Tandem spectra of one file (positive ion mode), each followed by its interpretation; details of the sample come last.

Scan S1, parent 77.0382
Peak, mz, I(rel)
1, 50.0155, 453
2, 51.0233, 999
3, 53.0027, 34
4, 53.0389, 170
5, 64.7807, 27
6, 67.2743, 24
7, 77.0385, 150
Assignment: [M+H-H2O]+ of C6H6O; best candidate, uncertain: Phenol, Oc1ccccc1. Elutes at 14.6 min.
Possible structures for C6H6O [M+H-H2O]+ (probability): 0.67 Phenol, Oc1ccccc1; 0.33 other
Peaks: 77.0385 = C6H5+ precursor; 51.0233 = C4H3+ loss of C2H2; 50.0155 = C4H2+•

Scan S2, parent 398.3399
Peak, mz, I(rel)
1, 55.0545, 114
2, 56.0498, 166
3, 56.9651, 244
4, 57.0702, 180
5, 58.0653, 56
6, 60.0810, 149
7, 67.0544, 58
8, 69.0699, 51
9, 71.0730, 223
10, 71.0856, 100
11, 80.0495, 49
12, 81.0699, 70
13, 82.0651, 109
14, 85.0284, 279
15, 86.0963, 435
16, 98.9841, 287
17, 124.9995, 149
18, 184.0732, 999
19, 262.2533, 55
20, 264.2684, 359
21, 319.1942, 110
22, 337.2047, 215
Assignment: Fragments with one fitting formula: 86.0963 C5H12N+, 85.0284 C4H5O2+, 82.0651 C5H8N+, 81.0699 C6H9+, 71.0856 C5H11+, 69.0699 C5H9+, 67.0544 C5H7+, 60.0810 C3H10N+, 58.0653 C3H8N+, 57.0702 C4H9+, 56.0498 C3H6N+, 55.0545 C4H7+. Possible markers: 85.0284 (the acylcarnitine marker). No formula scored well. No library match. Elutes at 14.4 min.

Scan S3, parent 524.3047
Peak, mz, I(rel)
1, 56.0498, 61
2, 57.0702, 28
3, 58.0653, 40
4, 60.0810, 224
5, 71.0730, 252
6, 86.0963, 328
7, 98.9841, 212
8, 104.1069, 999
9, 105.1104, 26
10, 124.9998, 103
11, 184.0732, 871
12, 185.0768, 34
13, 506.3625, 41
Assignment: Fragments with one fitting formula: 104.1069 C5H14NO+, 86.0963 C5H12N+, 60.0810 C3H10N+, 56.0498 C3H6N+. Possible markers: 104.1069 (choline). No formula scored well. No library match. Elutes at 14.5 min.

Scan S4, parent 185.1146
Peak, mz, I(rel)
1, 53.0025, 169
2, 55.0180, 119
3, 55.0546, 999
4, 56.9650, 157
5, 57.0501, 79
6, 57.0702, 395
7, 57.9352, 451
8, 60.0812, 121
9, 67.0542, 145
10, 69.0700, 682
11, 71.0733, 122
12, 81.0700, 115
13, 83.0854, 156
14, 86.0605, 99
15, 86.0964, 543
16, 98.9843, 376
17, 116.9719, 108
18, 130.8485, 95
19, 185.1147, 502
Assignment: Fragments with one fitting formula: 57.0702 C4H9+. No formula scored well. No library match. Elutes at 14.4 min.

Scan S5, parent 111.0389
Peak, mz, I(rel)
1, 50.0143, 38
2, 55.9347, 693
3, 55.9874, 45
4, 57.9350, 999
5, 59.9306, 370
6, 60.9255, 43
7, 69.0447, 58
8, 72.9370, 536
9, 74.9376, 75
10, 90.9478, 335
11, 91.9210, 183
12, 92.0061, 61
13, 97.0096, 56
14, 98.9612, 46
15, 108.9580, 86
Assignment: Reads as inorganic or metal-containing ion. Elutes at 14.5 min.

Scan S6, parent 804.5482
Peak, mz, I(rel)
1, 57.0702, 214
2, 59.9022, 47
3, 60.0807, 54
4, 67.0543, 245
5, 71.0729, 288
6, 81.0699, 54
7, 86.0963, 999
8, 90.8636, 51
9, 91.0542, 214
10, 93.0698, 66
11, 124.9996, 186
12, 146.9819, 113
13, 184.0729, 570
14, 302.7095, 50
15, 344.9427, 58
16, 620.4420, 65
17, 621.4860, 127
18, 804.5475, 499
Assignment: A weak lead: PC 38:7, C46H78NO8P, [M+H]+. A better scan would help confirm this. Elutes at 14.5 min.
Peaks: 804.5475 = C46H79NO8P+ precursor; 620.4420 = C36H63NO5P+ loss of C10H16O3; 184.0729 = C5H15NO4P+; 124.9996 = C2H6O4P+; 93.0698 = C7H9+; 91.0542 = C7H7+; 86.0963 = C5H12N+; 81.0699 = C6H9+; 67.0543 = C5H7+; 60.0807 = C3H10N+; 57.0702 = C4H9+

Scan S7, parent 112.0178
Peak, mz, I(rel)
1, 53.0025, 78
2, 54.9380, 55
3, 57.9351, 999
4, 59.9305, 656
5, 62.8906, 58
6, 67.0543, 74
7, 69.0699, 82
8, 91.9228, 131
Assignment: No formula scored well. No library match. Elutes at 14.5 min.

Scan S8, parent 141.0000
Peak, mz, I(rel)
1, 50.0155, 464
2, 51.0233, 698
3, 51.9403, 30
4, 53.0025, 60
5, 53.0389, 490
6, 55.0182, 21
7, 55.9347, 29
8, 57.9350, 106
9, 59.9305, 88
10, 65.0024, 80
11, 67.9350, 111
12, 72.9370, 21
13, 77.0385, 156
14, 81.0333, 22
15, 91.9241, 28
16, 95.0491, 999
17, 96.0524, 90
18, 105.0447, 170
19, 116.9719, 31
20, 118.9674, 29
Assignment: Ion formula C6H5O2S+; adduct and structure open. Class: Benzene and substituted derivatives. Elutes at 14.4 min.
Peaks: 77.0385 = C6H5+ loss of O2S; 65.0024 = C4HO+ loss of C2H4OS; 53.0389 = C4H5+ loss of C2O2S; 53.0025 = C3HO+ loss of C3H4OS; 51.0233 = C4H3+ loss of C2H2O2S; 50.0155 = C4H2+•

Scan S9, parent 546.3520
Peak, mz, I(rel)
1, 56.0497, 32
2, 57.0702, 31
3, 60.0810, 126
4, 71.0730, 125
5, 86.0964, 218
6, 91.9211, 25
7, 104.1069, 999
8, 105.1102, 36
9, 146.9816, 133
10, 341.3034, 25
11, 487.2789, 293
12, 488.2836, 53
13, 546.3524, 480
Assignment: Ion C26H54NNaO7P+, likely [M+Na]+ of C26H54NO7P; structure open. Elutes at 14.5 min.
Peaks: 546.3524 = C26H54NNaO7P+ precursor; 487.2789 = C23H45NaO7P+ loss of C3H9N; 146.9816 = C2H5NaO4P+; 104.1069 = C5H14NO+; 86.0964 = C5H12N+; 60.0810 = C3H10N+

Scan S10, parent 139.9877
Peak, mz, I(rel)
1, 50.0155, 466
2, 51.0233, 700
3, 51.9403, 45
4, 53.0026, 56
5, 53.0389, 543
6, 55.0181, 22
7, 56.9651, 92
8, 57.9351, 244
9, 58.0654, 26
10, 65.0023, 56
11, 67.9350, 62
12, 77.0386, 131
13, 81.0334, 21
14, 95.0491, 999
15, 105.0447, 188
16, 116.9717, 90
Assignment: No formula scored well. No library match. Elutes at 14.5 min.

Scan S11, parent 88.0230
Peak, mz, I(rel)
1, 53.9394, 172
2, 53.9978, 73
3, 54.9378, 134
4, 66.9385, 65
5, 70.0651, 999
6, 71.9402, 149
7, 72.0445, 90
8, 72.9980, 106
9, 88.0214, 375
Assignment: No formula scored well. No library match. Elutes at 14.4 min.

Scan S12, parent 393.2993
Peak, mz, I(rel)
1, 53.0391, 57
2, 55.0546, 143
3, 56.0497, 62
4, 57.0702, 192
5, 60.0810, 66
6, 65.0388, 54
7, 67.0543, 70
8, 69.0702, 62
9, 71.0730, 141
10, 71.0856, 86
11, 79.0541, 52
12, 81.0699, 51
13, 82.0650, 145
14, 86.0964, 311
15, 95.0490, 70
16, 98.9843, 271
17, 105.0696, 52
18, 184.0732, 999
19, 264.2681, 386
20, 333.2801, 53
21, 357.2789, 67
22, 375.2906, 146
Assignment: Fragments with one fitting formula: 105.0696 C8H9+, 95.0490 C6H7O+, 86.0964 C5H12N+, 82.0650 C5H8N+, 81.0699 C6H9+, 79.0541 C6H7+, 71.0856 C5H11+, 69.0702 C5H9+, 67.0543 C5H7+, 65.0388 C5H5+, 60.0810 C3H10N+, 57.0702 C4H9+, 56.0497 C3H6N+, 55.0546 C4H7+, 53.0391 C4H5+. No formula scored well. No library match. Elutes at 14.4 min.

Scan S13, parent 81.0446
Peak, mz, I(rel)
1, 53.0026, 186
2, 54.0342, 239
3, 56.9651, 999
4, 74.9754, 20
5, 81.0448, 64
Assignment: Best ion formula, uncertain: C4H5N2+. Much of the strong signal is not assigned to this ion. Elutes at 14.5 min.

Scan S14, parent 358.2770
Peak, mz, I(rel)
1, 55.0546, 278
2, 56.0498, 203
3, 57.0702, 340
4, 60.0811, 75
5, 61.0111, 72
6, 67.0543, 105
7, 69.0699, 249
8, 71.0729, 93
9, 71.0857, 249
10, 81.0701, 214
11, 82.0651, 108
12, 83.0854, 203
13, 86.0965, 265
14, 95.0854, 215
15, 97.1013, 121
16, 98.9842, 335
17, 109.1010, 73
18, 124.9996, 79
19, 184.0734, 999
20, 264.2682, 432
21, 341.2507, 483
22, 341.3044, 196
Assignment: Losses from the precursor: NH3 to 341.2507. Fragments with one fitting formula: 109.1010 C8H13+, 97.1013 C7H13+, 95.0854 C7H11+, 86.0965 C5H12N+, 83.0854 C6H11+, 82.0651 C5H8N+, 81.0701 C6H9+, 71.0857 C5H11+, 69.0699 C5H9+, 67.0543 C5H7+, 60.0811 C3H10N+, 57.0702 C4H9+, 56.0498 C3H6N+, 55.0546 C4H7+. No formula scored well. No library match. Elutes at 14.4 min.

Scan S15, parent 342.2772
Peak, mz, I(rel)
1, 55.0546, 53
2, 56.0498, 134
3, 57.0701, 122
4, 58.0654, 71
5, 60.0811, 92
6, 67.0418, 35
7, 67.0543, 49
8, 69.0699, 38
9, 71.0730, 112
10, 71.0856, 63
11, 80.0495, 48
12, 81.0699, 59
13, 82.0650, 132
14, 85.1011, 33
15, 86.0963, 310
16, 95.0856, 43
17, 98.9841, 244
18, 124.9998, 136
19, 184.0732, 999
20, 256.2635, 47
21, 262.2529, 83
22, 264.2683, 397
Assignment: Fragments with one fitting formula: 86.0963 C5H12N+, 82.0650 C5H8N+, 81.0699 C6H9+, 71.0856 C5H11+, 60.0811 C3H10N+, 58.0654 C3H8N+, 57.0701 C4H9+, 56.0498 C3H6N+, 55.0546 C4H7+. No formula scored well. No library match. Elutes at 14.4 min.

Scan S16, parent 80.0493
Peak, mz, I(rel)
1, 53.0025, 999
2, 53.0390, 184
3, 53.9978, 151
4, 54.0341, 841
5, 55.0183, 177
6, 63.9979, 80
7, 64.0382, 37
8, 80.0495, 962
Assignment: Ion formula C5H6N+; adduct and structure open. Elutes at 14.4 min.

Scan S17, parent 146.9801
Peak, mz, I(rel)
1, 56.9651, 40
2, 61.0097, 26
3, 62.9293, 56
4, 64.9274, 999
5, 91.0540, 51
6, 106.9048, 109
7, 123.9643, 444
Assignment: Reads as inorganic or metal-containing ion. Elutes at 14.4 min.

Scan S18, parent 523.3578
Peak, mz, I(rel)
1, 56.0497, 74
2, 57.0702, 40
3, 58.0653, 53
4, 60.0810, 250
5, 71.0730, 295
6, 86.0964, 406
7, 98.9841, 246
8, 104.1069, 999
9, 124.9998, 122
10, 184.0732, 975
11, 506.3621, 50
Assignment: Ion formula C26H53NO7P+; adduct and structure open. Class: Glycerophospholipids. The selected precursor is its M+1 isotope peak. Elutes at 14.4 min.

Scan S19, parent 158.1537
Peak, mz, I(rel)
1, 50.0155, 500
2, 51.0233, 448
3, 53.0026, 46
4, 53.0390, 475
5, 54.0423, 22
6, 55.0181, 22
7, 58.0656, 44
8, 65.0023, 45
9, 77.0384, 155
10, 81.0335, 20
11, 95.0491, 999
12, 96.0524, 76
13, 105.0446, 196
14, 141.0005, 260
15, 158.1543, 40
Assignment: Best ion formula, uncertain: C9H20NO+. This spectrum alone may not be enough to confirm it. Elutes at 14.5 min.

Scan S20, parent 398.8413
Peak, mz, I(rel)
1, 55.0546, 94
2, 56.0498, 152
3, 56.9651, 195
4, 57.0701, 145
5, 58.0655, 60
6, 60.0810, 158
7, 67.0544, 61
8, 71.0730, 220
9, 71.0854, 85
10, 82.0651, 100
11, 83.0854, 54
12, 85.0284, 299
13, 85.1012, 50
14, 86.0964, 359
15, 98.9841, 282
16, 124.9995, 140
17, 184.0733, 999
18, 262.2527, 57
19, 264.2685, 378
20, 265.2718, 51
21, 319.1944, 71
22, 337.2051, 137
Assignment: Fragments with one fitting formula: 86.0964 C5H12N+, 85.1012 C6H13+, 85.0284 C4H5O2+, 83.0854 C6H11+, 82.0651 C5H8N+, 71.0854 C5H11+, 67.0544 C5H7+, 60.0810 C3H10N+, 58.0655 C3H8N+, 57.0701 C4H9+, 56.0498 C3H6N+, 55.0546 C4H7+. Possible markers: 85.0284 (the acylcarnitine marker). No formula scored well. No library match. Elutes at 14.5 min.

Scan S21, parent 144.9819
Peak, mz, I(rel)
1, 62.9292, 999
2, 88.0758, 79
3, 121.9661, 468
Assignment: Reads as inorganic or metal-containing ion. Elutes at 14.5 min.

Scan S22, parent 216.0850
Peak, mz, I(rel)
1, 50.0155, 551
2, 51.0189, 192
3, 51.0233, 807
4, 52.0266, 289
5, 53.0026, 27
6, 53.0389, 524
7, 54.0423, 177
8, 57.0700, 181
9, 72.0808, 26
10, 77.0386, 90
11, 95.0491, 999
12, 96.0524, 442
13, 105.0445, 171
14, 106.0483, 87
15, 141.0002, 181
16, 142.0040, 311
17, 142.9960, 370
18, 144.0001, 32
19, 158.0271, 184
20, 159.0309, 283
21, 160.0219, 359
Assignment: Losses from the precursor: C4H8 to 160.0219. Fragments with one fitting formula: 105.0445 C6H5N2+, 95.0491 C6H7O+, 77.0386 C6H5+, 57.0700 C4H9+, 53.0389 C4H5+, 51.0233 C4H3+. No formula scored well. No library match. Elutes at 14.5 min.

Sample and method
Species: Homo sapiens
Acquired on: Q Exactive
Sample: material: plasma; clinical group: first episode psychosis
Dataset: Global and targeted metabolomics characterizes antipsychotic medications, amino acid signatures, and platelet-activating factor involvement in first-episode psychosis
